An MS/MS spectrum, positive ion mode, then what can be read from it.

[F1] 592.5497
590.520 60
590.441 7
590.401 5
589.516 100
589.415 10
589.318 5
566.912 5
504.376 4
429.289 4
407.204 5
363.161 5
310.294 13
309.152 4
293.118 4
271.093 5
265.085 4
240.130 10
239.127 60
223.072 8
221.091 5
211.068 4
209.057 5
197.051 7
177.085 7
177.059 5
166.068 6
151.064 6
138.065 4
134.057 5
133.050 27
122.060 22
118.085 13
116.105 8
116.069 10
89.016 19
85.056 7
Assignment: By mass alone: 133.050 C5H9O4+, 122.060 C7H8NO+. RT 5.7 min.

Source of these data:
Sample origin: Pseudo-nitzschia multistriata
Acquired on: impact HD
Extract: methanol; C18 solid phase extraction
Material: culture supernatant (exometabolome)
Title: Pseudo-nitzschia multistriata
